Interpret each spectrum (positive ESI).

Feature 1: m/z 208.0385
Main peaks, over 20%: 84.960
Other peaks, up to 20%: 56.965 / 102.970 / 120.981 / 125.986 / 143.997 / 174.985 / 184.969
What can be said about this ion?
Reads as inorganic or metal-containing ion. Estimated probability 0.80. Retention 4.7 min.

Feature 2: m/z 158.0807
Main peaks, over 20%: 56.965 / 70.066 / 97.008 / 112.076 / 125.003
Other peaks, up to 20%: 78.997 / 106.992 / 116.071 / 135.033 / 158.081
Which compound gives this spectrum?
[M+H]+ of C7H11NO3, probably N-acetylproline, CC(=O)N1CCCC1C(=O)O. Much of the strong signal is not assigned to this ion. Retention 4.7 min.

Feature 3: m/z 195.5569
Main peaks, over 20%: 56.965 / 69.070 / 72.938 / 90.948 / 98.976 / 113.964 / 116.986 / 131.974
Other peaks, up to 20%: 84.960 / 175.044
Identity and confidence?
No annotation. Retention 4.7 min.

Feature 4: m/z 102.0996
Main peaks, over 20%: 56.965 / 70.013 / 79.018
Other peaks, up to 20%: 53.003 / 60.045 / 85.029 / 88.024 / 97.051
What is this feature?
No annotation. Retention 4.7 min.

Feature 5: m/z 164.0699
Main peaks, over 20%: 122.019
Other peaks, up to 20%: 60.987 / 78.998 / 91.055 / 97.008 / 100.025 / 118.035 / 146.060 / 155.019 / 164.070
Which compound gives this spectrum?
Ion formula probably C9H10NO2+. Much of the strong signal is not assigned to this ion. Retention 4.7 min.

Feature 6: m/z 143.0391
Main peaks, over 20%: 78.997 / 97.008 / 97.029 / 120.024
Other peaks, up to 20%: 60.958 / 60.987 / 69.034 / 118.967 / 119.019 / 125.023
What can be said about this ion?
Small ions: 69.034 C4H5O+. Retention 4.7 min.

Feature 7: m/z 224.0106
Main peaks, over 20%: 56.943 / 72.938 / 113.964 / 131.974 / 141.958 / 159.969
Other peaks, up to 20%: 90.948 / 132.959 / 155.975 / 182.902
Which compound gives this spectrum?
Reads as inorganic or metal-containing ion. Estimated probability 0.80. Retention 4.7 min.

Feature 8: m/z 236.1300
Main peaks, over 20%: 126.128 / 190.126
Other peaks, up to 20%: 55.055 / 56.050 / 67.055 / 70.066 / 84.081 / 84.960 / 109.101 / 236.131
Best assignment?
[M+H]+ of C10H21NO3S; probably 2-amino-9-methanesulfinylnonanoic acid, C[S+]([O-])CCCCCCCC(N)C(=O)O or a near isomer. Estimated probability 0.70. Retention 4.7 min.
Assigned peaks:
m/z 55.055 C4H7+
m/z 56.050 C3H6N+
m/z 67.055 C5H7+
m/z 70.066 C4H8N+
m/z 84.081 C5H10N+
m/z 109.101 C8H13+
m/z 126.128 C8H16N+
m/z 190.126 C9H20NOS+
m/z 236.131 C10H22NO3S+ (precursor)
Structure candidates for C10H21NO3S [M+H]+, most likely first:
2-amino-9-methanesulfinylnonanoic acid, C[S+]([O-])CCCCCCCC(N)C(=O)O (0.42)
not listed (0.58)

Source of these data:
Sample origin: Arabidopsis thaliana
Instrument: Q Exactive
Preparation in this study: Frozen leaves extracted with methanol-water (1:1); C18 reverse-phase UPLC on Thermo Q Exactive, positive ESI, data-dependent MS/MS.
Sample metadata: genotype: wild type (Col); material: leaves; setting: ambient light; time: 1 h after wounding; method: C18 reverse phase, positive ESI, Q Exactive; treatment: wounding; extract: methanol-water (1:1)
Data set: Athaliana WT mutant 0-6h positive mode
